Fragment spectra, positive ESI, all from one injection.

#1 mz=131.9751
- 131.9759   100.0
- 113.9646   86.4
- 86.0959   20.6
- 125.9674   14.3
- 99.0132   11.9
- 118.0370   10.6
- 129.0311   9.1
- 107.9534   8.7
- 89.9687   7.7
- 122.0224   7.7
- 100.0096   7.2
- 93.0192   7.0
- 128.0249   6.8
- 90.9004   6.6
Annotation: Likely inorganic or metal-containing ion. This scan alone may not settle the call. Elutes at 14.9 min.

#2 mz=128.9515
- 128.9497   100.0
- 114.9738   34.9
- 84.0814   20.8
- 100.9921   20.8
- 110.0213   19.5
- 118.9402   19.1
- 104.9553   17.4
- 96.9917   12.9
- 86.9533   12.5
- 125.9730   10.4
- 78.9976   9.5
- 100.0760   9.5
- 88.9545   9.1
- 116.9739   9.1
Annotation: Likely inorganic or metal-containing ion. Elutes at 14.9 min.

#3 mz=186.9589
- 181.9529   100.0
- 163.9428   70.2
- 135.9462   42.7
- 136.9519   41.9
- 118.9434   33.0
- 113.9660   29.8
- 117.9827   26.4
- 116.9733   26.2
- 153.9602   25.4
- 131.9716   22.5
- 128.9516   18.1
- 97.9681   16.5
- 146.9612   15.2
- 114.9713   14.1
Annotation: Likely inorganic or metal-containing ion. Elutes at 15.0 min.

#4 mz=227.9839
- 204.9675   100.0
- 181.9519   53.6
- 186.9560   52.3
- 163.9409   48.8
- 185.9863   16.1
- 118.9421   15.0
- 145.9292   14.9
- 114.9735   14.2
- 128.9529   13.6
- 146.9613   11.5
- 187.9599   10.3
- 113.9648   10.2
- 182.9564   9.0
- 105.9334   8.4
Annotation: Likely inorganic or metal-containing ion. Elutes at 14.9 min.

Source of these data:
Organism or sample type: Mus musculus
Acquired on: Bruker impact HD (Q-TOF)
Sample: time: embryonic day 17.5; material: maternal brain
Study: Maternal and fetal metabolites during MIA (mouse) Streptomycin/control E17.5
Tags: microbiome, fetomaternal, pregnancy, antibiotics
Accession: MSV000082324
